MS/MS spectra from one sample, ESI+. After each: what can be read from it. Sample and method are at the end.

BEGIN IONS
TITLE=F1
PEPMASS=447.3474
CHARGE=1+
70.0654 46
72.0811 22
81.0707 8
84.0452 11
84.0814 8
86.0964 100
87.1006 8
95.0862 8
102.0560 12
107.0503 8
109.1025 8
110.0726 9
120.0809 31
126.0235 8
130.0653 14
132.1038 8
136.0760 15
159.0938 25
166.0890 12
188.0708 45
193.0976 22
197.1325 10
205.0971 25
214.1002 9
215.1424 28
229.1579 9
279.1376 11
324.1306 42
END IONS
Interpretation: Low-mass fragments fit 130.0653 C9H8N+, 120.0809 C8H10N+, 102.0560 C4H8NO2+, 95.0862 C7H11+, 86.0964 C5H12N+, 84.0814 C5H10N+, 84.0452 C4H6NO+, 81.0707 C6H9+, 72.0811 C4H10N+, 70.0654 C4H8N+. Possible markers: 120.0809 (phenylalanine immonium), 86.0964 (leucine or isoleucine immonium), 70.0654 (proline immonium). Formula: undetermined. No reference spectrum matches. Retention time: 160 s.

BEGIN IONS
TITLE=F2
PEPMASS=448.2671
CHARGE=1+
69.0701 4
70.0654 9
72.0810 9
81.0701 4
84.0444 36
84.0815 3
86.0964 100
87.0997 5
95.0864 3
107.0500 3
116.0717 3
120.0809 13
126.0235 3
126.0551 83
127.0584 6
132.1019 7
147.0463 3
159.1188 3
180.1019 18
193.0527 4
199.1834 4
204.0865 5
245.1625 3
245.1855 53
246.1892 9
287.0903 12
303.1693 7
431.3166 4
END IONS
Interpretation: Low-mass fragments fit 120.0809 C8H10N+, 86.0964 C5H12N+, 84.0444 C4H6NO+, 72.0810 C4H10N+, 70.0654 C4H8N+. Possible markers: 86.0964 (leucine or isoleucine immonium), 84.0444 (glutamate or glutamine fragment). Formula: undetermined. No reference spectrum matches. Retention time: 174 s.

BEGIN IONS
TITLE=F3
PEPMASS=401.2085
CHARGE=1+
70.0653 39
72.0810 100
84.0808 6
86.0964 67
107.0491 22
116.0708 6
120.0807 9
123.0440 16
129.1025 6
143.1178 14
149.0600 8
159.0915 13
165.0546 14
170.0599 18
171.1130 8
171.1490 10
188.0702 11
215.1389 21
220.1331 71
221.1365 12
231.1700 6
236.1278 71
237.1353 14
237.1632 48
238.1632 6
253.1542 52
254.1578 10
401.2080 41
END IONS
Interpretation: Likely formula C22H28N2O5 ([M+H]+, ion C22H29N2O5+). Retention time: 155 s.
Annotated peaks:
- m/z 70.0653 C4H8N+
- m/z 72.0810 C4H10N+
- m/z 84.0808 C5H10N+
- m/z 86.0964 C5H12N+
- m/z 107.0491 C7H7O+
- m/z 116.0708 C5H10NO2+
- m/z 120.0807 C8H10N+
- m/z 123.0440 C7H7O2+
- m/z 129.1025 C6H13N2O+
- m/z 143.1178 C7H15N2O+
- m/z 149.0600 C9H9O2+
- m/z 159.0915 C10H11N2+
- m/z 165.0546 C9H9O3+
- m/z 170.0599 C11H8NO+
- m/z 171.1130 C8H15N2O2+
- m/z 171.1490 C9H19N2O+
- m/z 188.0702 C11H10NO2+
- m/z 215.1389 C10H19N2O3+
- m/z 220.1331 C13H18NO2+
- m/z 231.1700 C11H23N2O3+
- m/z 236.1278 C13H18NO3+
- m/z 237.1353 C13H19NO3+•
- m/z 237.1632 C18H21+
- m/z 253.1542 C13H21N2O3+
- m/z 401.2080 C22H29N2O5+ (precursor)
Structure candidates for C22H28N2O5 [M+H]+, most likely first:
- O=C(CCc1ccc(O)cc1)NCCCCNC(=O)CCc1ccc(O)c(O)c1 (in silico), p=0.22
- other, p=0.78

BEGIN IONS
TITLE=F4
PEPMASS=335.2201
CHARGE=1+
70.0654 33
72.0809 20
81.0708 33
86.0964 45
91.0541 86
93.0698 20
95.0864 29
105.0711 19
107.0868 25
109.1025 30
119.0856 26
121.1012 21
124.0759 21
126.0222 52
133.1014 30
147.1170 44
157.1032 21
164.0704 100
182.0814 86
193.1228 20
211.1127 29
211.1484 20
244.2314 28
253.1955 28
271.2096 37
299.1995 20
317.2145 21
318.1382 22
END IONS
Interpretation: Mass differences fit 2 H2O to 299.1995. Low-mass fragments fit 147.1170 C11H15+, 133.1014 C10H13+, 121.1012 C9H13+, 119.0856 C9H11+, 95.0864 C7H11+, 93.0698 C7H9+, 91.0541 C7H7+, 86.0964 C5H12N+, 81.0708 C6H9+, 72.0809 C4H10N+, 70.0654 C4H8N+. Possible markers: 91.0541 (benzyl or tropylium), 86.0964 (leucine or isoleucine immonium), 70.0654 (proline immonium). Formula: undetermined. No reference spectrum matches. Retention time: 174 s.

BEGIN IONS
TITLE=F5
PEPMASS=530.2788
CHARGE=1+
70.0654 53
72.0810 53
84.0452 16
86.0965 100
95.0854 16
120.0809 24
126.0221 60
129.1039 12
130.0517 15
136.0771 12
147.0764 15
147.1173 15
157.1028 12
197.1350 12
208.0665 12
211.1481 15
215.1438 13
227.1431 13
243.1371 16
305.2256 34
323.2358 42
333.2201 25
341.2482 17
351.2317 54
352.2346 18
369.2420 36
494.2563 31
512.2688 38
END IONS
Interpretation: Likely formula C26H43NO8S ([M+H]+, ion C26H44NO8S+). This scan alone may not settle the call. Retention time: 162 s.
Annotated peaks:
- m/z 70.0654 C4H8N+
- m/z 72.0810 C4H10N+
- m/z 84.0452 C4H6NO+
- m/z 86.0965 C5H12N+
- m/z 95.0854 C7H11+
- m/z 120.0809 C8H10N+
- m/z 126.0221 C2H8NO3S+
- m/z 147.1173 C11H15+
- m/z 197.1350 C12H21S+
- m/z 211.1481 C16H19+
- m/z 215.1438 C15H19O+
- m/z 227.1431 C16H19O+
- m/z 243.1371 C16H19O2+
- m/z 305.2256 C23H29+
- m/z 323.2358 C23H31O+
- m/z 333.2201 C24H29O+
- m/z 341.2482 C23H33O2+
- m/z 351.2317 C24H31O2+
- m/z 369.2420 C24H33O3+
- m/z 494.2563 C26H40NO6S+
- m/z 512.2688 C26H42NO7S+
Structure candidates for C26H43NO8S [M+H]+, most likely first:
- CC(C=CC(=O)NCCS(=O)(=O)O)C1CCC2C3C(O)C(O)C4CC(O)CCC4(C)C3CC(O)C12C, p=0.13
- CC(CCC(=O)NCCS(=O)(=O)O)C1CCC2C3C(O)CC4CC(O)CCC4(C)C3C(O)C(=O)C12C (in silico), p=0.04
- other, p=0.83

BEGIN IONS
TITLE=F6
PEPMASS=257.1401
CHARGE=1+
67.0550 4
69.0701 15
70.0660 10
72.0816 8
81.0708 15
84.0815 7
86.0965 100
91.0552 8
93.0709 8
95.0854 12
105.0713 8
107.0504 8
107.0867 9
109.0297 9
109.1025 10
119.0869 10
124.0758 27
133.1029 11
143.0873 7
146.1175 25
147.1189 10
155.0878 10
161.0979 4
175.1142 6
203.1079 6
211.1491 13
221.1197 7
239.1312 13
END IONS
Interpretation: Low-mass fragments fit 95.0854 C7H11+, 93.0709 C7H9+, 91.0552 C7H7+, 86.0965 C5H12N+, 84.0815 C5H10N+, 81.0708 C6H9+, 72.0816 C4H10N+, 70.0660 C4H8N+, 69.0701 C5H9+. Possible markers: 86.0965 (leucine or isoleucine immonium). Tentative formulas, best first: C14H17N4O+, score 0.25. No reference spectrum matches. Retention time: 157 s.

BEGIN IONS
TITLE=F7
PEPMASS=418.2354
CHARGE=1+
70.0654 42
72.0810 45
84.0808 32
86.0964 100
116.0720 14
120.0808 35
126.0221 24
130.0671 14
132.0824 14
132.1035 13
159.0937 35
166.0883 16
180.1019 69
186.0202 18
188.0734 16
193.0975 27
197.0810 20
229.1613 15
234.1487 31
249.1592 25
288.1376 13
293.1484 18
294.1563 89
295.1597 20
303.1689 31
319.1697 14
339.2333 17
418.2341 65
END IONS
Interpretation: Low-mass fragments fit 120.0808 C8H10N+, 86.0964 C5H12N+, 84.0808 C5H10N+, 72.0810 C4H10N+, 70.0654 C4H8N+. Possible markers: 120.0808 (phenylalanine immonium), 86.0964 (leucine or isoleucine immonium), 84.0808 (lysine or pipecolate immonium). Formula: undetermined. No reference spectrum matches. Retention time: 168 s.

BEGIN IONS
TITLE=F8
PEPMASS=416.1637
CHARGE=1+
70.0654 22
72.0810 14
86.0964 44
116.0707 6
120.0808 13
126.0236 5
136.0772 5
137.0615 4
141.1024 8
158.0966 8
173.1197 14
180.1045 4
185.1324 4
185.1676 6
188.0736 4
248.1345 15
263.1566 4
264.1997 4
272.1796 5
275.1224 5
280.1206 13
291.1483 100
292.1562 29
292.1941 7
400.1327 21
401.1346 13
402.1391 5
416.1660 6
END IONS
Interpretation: Tentative formulas, best first: C21H26N3O4S+, score 0.72. If right, neutral C21H25N3O4S, [M+H]+. Assuming C21H26N3O4S+: fragment formulas: 400.1327 C20H22N3O4S+, 292.1562 C16H22NO4+, 291.1483 C19H19N2O+, 275.1224 C15H19N2OS+, 263.1566 C15H23N2S+, 188.0736 C8H14NO2S+, 185.1324 C14H17+, 180.1045 C7H18NO2S+, 158.0966 C11H12N+, 141.1024 C7H13N2O+, 120.0808 C8H10N+, 116.0707 C5H10NO2+, 86.0964 C5H12N+, 72.0810 C4H10N+, 70.0654 C4H8N+. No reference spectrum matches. Retention time: 163 s.

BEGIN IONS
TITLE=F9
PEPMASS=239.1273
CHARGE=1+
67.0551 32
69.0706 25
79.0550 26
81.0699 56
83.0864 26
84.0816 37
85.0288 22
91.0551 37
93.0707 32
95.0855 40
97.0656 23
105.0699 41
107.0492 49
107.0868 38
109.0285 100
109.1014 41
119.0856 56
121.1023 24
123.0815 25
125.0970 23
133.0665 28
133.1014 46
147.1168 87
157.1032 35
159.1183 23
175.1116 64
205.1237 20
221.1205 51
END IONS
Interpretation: Mass differences fit CH2O2 + H2O to 175.1116, C6H10O4 to 93.0707. Low-mass fragments fit 147.1168 C11H15+, 133.1014 C10H13+, 125.0970 C8H13O+, 123.0815 C8H11O+, 119.0856 C9H11+, 109.1014 C8H13+, 105.0699 C8H9+, 97.0656 C6H9O+, 95.0855 C7H11+, 93.0707 C7H9+, 91.0551 C7H7+, 85.0288 C4H5O2+, 84.0816 C5H10N+, 83.0864 C6H11+, 81.0699 C6H9+, 79.0550 C6H7+, 69.0706 C5H9+, 67.0551 C5H7+. Possible markers: 91.0551 (benzyl or tropylium), 84.0816 (lysine or pipecolate immonium). Formula: undetermined. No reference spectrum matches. Retention time: 156 s.

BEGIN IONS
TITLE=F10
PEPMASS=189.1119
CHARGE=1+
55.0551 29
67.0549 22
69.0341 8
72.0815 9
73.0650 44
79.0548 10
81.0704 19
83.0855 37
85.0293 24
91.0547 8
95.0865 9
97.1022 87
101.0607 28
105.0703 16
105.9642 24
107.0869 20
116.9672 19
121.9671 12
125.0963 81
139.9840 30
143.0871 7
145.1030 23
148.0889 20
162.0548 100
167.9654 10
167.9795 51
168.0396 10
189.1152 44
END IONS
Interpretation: Likely formula C9H16O4 ([M+H]+, ion C9H17O4+). Retention time: 170 s.
Annotated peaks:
- m/z 55.0551 C4H7+
- m/z 67.0549 C5H7+
- m/z 69.0341 C4H5O+
- m/z 73.0650 C4H9O+
- m/z 79.0548 C6H7+
- m/z 81.0704 C6H9+
- m/z 83.0855 C6H11+
- m/z 85.0293 C4H5O2+
- m/z 91.0547 C7H7+
- m/z 95.0865 C7H11+
- m/z 97.1022 C7H13+
- m/z 101.0607 C5H9O2+
- m/z 105.0703 C8H9+
- m/z 125.0963 C8H13O+
Structure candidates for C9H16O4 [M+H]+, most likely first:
- Azelaic acid, O=C(O)CCCCCCCC(=O)O, p=0.22
- other, p=0.78

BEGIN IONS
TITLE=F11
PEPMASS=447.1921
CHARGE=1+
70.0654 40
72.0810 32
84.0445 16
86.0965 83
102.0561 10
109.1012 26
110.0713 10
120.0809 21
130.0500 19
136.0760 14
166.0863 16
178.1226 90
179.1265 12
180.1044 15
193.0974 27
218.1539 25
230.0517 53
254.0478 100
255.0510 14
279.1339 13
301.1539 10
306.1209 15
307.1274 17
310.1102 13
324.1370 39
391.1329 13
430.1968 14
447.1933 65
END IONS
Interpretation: Low-mass fragments fit 130.0500 C5H8NO3+, 120.0809 C8H10N+, 109.1012 C8H13+, 86.0965 C5H12N+, 84.0445 C4H6NO+, 72.0810 C4H10N+, 70.0654 C4H8N+. Possible markers: 120.0809 (phenylalanine immonium), 86.0965 (leucine or isoleucine immonium), 84.0445 (glutamate or glutamine fragment). Formula: undetermined. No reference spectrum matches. Retention time: 154 s.

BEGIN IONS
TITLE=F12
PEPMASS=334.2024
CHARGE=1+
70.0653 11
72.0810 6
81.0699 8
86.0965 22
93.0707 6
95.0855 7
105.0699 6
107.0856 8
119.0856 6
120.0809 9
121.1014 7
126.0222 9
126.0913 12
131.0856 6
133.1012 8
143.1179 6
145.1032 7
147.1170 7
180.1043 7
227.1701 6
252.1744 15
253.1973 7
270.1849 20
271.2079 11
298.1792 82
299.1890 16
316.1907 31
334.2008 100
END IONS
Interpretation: Tentative composition C19H28NO4+. This scan alone may not settle the call. Retention time: 162 s.
Annotated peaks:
- m/z 70.0653 C4H8N+
- m/z 72.0810 C4H10N+
- m/z 81.0699 C6H9+
- m/z 86.0965 C5H12N+
- m/z 93.0707 C7H9+
- m/z 95.0855 C7H11+
- m/z 105.0699 C8H9+
- m/z 107.0856 C8H11+
- m/z 119.0856 C9H11+
- m/z 120.0809 C8H10N+
- m/z 121.1014 C9H13+
- m/z 126.0913 C7H12NO+
- m/z 131.0856 C10H11+
- m/z 133.1012 C10H13+
- m/z 147.1170 C11H15+
- m/z 252.1744 C18H22N+
- m/z 270.1849 C18H24NO+
- m/z 298.1792 C19H24NO2+
- m/z 299.1890 C19H25NO2+•
- m/z 316.1907 C19H26NO3+
- m/z 334.2008 C19H28NO4+ (precursor)

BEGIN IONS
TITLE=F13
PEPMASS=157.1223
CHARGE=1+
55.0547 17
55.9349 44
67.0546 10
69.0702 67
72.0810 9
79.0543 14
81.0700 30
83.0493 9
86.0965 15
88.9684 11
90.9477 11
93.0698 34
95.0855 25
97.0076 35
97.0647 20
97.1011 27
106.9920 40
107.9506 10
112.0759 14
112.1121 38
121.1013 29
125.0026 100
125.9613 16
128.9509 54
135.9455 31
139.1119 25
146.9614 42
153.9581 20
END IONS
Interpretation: Mass differences fit H2O to 139.1119, 2 H2O to 121.1013, C2H4O2 to 97.1011. Low-mass fragments fit 112.1121 C7H14N+, 97.1011 C7H13+, 95.0855 C7H11+, 86.0965 C5H12N+, 81.0700 C6H9+, 69.0702 C5H9+, 67.0546 C5H7+, 55.0547 C4H7+. Formula: undetermined. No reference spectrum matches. Retention time: 173 s.

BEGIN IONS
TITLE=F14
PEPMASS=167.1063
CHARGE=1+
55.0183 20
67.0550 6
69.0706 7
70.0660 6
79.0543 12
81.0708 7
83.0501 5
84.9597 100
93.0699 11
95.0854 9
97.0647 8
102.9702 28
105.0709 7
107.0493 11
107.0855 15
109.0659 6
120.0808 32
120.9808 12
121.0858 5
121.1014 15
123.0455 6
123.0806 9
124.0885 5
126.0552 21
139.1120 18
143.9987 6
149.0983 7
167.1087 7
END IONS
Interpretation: Mass differences fit CO to 139.1120, CH2O2 to 121.1014, C2H4O2 to 107.0855. Low-mass fragments fit 121.1014 C9H13+, 120.0808 C8H10N+, 107.0855 C8H11+, 105.0709 C8H9+, 95.0854 C7H11+, 93.0699 C7H9+, 83.0501 C5H7O+, 81.0708 C6H9+, 79.0543 C6H7+, 69.0706 C5H9+, 67.0550 C5H7+, 55.0183 C3H3O+. Possible markers: 120.0808 (phenylalanine immonium). Formula: undetermined. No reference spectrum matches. Retention time: 161 s.

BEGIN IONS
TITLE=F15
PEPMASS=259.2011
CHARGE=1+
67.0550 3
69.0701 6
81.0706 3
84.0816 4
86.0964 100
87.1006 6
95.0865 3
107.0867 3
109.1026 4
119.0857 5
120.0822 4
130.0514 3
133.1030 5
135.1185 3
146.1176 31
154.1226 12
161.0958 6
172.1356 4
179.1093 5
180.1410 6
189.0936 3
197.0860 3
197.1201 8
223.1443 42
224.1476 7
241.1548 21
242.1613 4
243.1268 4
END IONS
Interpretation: Likely formula C13H26N2O3 ([M+H]+, ion C13H27N2O3+). This scan alone may not settle the call. Retention time: 160 s.
Annotated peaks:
- m/z 69.0701 C5H9+
- m/z 86.0964 C5H12N+
- m/z 119.0857 C9H11+
- m/z 146.1176 C7H16NO2+
- m/z 154.1226 C9H16NO+

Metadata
Organism or sample type: Mus musculus
Acquired on: Q-Exactive
Preparation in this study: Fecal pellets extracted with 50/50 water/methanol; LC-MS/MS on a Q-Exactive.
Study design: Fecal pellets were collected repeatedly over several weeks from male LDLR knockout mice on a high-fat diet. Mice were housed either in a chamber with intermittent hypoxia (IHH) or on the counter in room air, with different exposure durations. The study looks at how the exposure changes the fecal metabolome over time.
Latitude and longitude as deposited: 32.84 N, 117.26 W
Setting: In chamber
Medium: high-fat diet
Cage: 2
Extract: 50/50 water/methanol
Treatment: intermittent hypoxia (IHH)
Material: feces
Dose: 8 weeks
Time: collection 11
Genotype: LDLR knockout
Dataset: Mouse Fecal Metabolites
MassIVE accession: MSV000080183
